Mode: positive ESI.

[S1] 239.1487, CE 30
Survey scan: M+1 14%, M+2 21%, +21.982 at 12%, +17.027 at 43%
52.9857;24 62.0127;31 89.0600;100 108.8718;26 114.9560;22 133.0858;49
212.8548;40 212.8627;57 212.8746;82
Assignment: Best ion formula, uncertain: C10H23O6+. A better scan would help confirm this. Some main peaks are unassigned, so the spectrum may be mixed. Eluted at 1.8 min.

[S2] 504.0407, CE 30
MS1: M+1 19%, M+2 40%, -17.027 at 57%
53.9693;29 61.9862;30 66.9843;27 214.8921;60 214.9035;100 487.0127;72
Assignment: Reads as inorganic or metal-containing ion. Eluted at 2.0 min.

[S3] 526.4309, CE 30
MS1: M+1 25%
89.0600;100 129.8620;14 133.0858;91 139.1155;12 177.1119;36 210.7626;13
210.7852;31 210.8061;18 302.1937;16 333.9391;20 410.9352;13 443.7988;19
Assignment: Best ion formula, uncertain: C27H60NO8+. The call may need more than this one scan. Eluted at 1.9 min.
Chance of each structure for C27H56O8 [M+NH4]+: CCCCCCCCCCCCCOCCOCCOCCOCCOCCOCCOCCO 0.13 | CC(C)CCCCCCCCCCOCCOCCOCCOCCOCCOCCOCCO 0.10 | not listed 0.77

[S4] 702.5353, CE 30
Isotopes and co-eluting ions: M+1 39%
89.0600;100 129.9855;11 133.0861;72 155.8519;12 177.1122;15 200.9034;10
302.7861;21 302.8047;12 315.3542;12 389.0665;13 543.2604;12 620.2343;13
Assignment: Best ion formula, uncertain: C35H76NO12+. The call may need more than this one scan. Eluted at 1.9 min.
Chance of each structure for C35H72O12 [M+NH4]+: CCCCCCCCCCCCCOCCOCCOCCOCCOCCOCCOCCOCCOCCOCCOCCO 0.28 | CC(C)CCCCCCCCCCOCCOCCOCCOCCOCCOCCOCCOCCOCCOCCOCCO 0.05 | not listed 0.67

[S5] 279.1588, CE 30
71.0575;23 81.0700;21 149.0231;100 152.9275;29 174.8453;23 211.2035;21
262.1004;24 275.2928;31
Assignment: Likely formula C16H22O4 ([M+H]+, ion C16H23O4+). The spectrum may be mixed. Eluted at 1.9 min.

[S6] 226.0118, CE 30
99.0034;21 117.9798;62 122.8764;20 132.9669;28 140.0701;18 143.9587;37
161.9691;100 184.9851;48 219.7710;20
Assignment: Reads as inorganic or metal-containing ion. The spectrum may be mixed. Eluted at 2.0 min.

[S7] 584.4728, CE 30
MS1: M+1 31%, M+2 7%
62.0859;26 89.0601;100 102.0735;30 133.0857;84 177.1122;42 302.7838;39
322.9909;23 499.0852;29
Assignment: Best ion formula, uncertain: C30H66NO9+. A better scan would help confirm this. Eluted at 1.9 min.
Chance of each structure for C30H62O9 [M+NH4]+: CCCCCCCCCCCCCCOCCOCCOCCOCCOCCOCCOCCOCCO 0.24 | not listed 0.76

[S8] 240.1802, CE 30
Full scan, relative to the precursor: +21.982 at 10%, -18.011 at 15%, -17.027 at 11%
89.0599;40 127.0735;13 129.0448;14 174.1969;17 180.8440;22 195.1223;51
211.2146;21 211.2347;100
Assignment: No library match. Formula: undetermined. Neutral losses: C2H7N to 195.1223. Eluted at 1.8 min.

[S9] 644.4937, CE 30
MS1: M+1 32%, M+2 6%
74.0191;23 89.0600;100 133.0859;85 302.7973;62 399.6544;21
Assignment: Tentatively CCCCCCCCCCCCOCCOCCOCCOCCOCCOCCOCCOCCOCCOCCO or a related isomer (C32H66O11, [M+NH4]+). Likely class: Organooxygen compounds. Eluted at 1.9 min.
Chance of each structure for C32H66O11 [M+NH4]+: CCCCCCCCCCCCOCCOCCOCCOCCOCCOCCOCCOCCOCCOCCO 0.52 | CCCCCCOCCOCCOCCOCCOCCOCCOCCOCCOCCOCCOCCCCCC 0.06 | CCCCCCCOCCOCCOCCOCCOCCOCCOCCOCCOCCOCCOCCCCC 0.06 | not listed 0.36

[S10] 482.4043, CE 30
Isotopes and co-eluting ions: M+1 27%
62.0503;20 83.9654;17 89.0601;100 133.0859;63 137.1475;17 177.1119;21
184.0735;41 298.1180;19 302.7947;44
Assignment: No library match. Formula: undetermined. Eluted at 1.9 min.

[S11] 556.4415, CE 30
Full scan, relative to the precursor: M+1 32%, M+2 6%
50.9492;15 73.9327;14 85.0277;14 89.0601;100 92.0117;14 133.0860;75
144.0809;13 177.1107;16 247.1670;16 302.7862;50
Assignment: Likely formula C28H58O9 ([M+NH4]+, ion C28H62NO9+). A better scan would help confirm this. Eluted at 1.9 min.
Chance of each structure for C28H58O9 [M+NH4]+: Octaethylene glycol monododecyl ether, CCCCCCCCCCCCOCCOCCOCCOCCOCCOCCOCCOCCO 0.32 | not listed 0.68

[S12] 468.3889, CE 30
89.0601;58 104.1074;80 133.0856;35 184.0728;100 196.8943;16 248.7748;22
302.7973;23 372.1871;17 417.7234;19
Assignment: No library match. Formula: undetermined. The spectrum may be mixed. Eluted at 1.8 min.

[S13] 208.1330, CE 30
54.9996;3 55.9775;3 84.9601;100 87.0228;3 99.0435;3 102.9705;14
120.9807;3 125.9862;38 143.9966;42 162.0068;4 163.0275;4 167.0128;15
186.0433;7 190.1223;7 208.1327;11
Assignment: Best ion formula, uncertain: C12H18NO2+. The call may need more than this one scan. Some main peaks are unassigned, so the spectrum may be mixed. The spectrum may be mixed. Eluted at 1.8 min.

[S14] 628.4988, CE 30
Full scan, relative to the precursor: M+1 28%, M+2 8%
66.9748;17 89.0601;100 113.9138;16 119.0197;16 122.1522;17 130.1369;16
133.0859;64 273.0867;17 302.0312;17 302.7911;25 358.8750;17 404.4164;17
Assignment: Likely formula C32H66O10 ([M+NH4]+, ion C32H70NO10+). Eluted at 1.9 min.

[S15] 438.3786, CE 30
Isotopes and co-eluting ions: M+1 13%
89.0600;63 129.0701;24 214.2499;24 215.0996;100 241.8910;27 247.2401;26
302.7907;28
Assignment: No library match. Formula: undetermined. Eluted at 2.0 min.

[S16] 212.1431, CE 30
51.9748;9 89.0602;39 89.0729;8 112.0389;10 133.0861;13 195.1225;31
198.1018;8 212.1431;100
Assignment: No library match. Formula: undetermined. The spectrum may be mixed. Eluted at 1.9 min.

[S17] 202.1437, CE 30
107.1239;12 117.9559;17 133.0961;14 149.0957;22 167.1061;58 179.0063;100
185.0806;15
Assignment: Best ion formula, uncertain: C10H20NO3+. The call may need more than this one scan. Some main peaks are unassigned, so the spectrum may be mixed. The spectrum may be mixed. Eluted at 2.0 min.

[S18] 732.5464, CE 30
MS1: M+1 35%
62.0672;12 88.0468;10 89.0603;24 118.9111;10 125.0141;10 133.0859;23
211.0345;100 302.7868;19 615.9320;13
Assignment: Best ion formula, uncertain: C36H78NO13+. A better scan would help confirm this. Some main peaks are unassigned, so the spectrum may be mixed. Eluted at 2.0 min.

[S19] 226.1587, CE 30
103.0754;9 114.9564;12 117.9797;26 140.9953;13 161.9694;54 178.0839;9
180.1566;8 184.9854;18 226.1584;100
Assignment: Reads as inorganic or metal-containing ion. The spectrum may be mixed. Eluted at 2.0 min.

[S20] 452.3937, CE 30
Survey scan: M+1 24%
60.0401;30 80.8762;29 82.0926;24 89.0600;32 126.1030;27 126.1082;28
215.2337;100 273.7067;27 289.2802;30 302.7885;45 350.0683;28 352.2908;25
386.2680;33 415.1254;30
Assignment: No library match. Formula: undetermined. Eluted at 2.0 min.

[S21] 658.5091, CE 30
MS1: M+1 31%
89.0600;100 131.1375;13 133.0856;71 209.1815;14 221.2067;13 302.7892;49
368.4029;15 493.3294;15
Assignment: Best ion formula, uncertain: C33H72NO11+. Eluted at 1.9 min.
Chance of each structure for C33H68O11 [M+NH4]+: C13-Alcohol-10-ethoxylate, CCCCCCCCCCCCCOCCOCCOCCOCCOCCOCCOCCOCCOCCOCCO 0.16 | not listed 0.84

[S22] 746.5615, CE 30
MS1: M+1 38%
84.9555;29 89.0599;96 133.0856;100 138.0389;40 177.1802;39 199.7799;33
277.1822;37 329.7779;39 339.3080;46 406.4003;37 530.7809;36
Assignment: Best ion formula, uncertain: C37H80NO13+. Eluted at 1.9 min.

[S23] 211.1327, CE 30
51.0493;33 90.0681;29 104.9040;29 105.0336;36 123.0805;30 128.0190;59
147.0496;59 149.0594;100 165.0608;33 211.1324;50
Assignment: Best ion formula, uncertain: C12H19O3+. The spectrum may be mixed. Eluted at 2.0 min.

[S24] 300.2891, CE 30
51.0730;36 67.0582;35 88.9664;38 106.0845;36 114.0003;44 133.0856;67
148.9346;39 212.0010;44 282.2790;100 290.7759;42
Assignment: The ion is C18H38NO2+. Some main peaks are unassigned, so the spectrum may be mixed. The spectrum may be mixed. Eluted at 1.8 min.

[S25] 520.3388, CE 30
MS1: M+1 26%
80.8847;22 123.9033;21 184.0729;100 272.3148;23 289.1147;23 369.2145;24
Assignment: A weak lead: LPC 18:2, C26H50NO7P, [M+H]+. Eluted at 1.8 min.

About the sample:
Instrument: Thermo Q Exactive HF-X Orbitrap
Study design: Hep3B liver cells expressing wild type or I148M mutant PNPLA3 were grown with or without oleic acid to study effects on the cellular lipidome. The design crosses genotype with oleic acid supplementation, with three biological replicates and technical injections each.
Sample metadata: run type: pooled QC; method: data-dependent MS2, positive mode; chromatography: Reversed phase; Thermo Accucore C30 (150 x 2.1mm,2.6um); material: Hep3B Cells
Dataset: Hep3B PNPLA3 wild type and PNPLA3(I148M) lipidomics
